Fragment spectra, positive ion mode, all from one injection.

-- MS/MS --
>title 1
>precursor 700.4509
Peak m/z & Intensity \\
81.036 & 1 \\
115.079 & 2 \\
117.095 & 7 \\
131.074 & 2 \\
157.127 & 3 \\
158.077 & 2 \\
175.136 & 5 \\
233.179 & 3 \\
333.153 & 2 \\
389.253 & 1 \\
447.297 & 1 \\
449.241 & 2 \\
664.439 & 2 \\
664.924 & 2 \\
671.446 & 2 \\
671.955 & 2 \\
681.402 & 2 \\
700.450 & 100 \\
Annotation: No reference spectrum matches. No formula scored well. Observed at 472 s.

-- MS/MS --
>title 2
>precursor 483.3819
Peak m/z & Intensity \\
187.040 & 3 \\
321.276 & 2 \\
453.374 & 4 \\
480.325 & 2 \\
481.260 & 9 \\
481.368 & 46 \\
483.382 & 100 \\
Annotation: Ion formula probably C30H52NaO3+. This scan alone may not settle the call. Observed at 490 s.

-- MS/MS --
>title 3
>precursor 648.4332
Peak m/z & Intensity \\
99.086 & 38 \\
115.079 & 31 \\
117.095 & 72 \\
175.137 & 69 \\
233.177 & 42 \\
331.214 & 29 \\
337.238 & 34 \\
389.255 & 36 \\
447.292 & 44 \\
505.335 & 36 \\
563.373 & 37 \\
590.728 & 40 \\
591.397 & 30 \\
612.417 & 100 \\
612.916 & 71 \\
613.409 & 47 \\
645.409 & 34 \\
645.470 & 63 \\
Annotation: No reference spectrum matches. No formula scored well. Losses from the precursor: 2 H2O to 612.417. Observed at 514 s.

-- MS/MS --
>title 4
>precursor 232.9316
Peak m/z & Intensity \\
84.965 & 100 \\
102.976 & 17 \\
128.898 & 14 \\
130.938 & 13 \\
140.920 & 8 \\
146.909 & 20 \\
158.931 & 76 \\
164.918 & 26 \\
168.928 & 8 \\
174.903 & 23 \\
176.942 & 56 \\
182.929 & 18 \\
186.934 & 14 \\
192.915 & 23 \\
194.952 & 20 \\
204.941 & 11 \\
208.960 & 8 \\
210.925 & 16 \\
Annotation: Likely inorganic or metal-containing ion. Confidence 0.80. Observed at 747 s.

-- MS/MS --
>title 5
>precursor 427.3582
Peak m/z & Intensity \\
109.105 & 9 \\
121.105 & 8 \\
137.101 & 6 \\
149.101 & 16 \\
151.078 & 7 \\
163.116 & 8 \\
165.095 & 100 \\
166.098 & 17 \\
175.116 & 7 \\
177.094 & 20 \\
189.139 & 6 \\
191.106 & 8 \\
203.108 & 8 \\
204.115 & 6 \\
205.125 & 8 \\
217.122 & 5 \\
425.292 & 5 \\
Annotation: Ion formula probably C29H47O2+. This scan alone may not settle the call. Much of the strong signal is not assigned to this ion. Observed at 497 s.

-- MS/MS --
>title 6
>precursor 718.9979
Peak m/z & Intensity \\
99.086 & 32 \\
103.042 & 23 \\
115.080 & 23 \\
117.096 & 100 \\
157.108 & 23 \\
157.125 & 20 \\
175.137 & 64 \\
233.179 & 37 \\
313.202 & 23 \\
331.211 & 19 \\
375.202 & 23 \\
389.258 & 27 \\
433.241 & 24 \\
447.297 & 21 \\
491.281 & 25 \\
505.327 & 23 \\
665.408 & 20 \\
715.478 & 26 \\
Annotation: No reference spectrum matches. No formula scored well. Observed at 513 s.

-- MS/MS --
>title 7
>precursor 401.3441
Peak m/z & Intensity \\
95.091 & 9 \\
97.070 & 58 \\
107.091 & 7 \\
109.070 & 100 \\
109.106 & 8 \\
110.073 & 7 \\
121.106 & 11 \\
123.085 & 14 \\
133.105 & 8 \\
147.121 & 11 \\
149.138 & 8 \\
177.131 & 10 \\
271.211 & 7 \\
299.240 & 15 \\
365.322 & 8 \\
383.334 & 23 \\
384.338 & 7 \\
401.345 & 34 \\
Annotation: Ion C27H45O2+, likely [M+H]+ of C27H44O2; structure open. Much of the strong signal is not assigned to this ion. Observed at 489 s.

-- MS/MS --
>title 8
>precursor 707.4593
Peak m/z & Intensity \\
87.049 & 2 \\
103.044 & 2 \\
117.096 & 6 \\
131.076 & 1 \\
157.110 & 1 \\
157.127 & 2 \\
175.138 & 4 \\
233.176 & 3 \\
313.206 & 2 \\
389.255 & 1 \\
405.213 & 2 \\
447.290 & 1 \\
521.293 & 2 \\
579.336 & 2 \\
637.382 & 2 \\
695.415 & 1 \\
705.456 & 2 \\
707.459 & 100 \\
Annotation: Ion formula probably C34H68NaO13+. This scan alone may not settle the call. Observed at 486 s.

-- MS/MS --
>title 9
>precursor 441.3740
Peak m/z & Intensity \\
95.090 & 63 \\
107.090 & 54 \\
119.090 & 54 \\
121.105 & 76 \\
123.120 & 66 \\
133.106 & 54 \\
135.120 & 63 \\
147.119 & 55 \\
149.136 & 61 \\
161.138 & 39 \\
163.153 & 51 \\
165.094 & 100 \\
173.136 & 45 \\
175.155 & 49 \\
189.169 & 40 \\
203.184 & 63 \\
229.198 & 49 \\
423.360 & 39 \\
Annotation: Ion formula probably C30H49O2+. Much of the strong signal is not assigned to this ion. Observed at 453 s.

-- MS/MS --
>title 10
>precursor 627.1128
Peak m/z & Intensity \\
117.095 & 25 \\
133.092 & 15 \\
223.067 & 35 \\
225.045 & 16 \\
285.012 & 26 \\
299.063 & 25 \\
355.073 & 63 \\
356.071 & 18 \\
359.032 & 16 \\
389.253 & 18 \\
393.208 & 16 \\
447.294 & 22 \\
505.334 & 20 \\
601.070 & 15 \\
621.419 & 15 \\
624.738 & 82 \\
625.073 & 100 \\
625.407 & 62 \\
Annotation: Likely siloxane background ion. Confidence 0.95. Observed at 542 s.

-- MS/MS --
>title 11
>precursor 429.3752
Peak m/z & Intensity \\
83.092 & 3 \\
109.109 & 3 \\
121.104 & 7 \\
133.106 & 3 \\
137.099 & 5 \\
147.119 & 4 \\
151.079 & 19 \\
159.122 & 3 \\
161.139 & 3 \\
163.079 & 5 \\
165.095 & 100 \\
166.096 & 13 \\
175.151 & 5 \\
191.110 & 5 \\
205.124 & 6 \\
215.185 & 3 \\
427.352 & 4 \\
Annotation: Ion formula probably C29H49O2+. This scan alone may not settle the call. Much of the strong signal is not assigned to this ion. Observed at 447 s.

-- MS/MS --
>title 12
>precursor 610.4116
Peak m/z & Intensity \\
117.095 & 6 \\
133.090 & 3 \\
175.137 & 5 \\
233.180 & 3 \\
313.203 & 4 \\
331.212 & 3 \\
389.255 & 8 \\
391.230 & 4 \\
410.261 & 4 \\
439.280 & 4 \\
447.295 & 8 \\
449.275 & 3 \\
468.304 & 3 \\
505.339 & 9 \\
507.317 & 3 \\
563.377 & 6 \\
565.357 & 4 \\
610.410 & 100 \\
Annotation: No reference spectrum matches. No formula scored well. Losses from the precursor: C2H7N to 565.357. Observed at 568 s.

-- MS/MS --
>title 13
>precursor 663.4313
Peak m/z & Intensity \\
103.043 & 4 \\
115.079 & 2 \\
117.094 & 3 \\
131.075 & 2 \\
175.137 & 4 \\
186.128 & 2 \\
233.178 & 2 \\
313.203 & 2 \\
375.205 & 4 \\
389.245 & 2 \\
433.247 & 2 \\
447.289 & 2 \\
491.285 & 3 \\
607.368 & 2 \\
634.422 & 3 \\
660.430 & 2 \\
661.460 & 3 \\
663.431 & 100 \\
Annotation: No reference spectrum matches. No formula scored well. Losses from the precursor: C4H8 to 607.368. Observed at 492 s.

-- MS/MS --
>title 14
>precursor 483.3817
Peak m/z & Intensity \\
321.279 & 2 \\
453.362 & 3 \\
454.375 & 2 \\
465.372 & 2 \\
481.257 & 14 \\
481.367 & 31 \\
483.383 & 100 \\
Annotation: Ion formula probably C30H52NaO3+. This scan alone may not settle the call. Observed at 488 s.

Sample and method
Organism: Mus musculus
Mass spectrometer: impact
Sample: infection phase: post; extract: 50% methanol; latitude and longitude as deposited: 32.84 N, 117.26 W; time: day 10 post-infection; method: LC-MS C18 positive ESI, maXis Impact; health: Chagas disease (infected); material: feces; treatment: Trypanosoma cruzi infection (CL+Luc)
Repository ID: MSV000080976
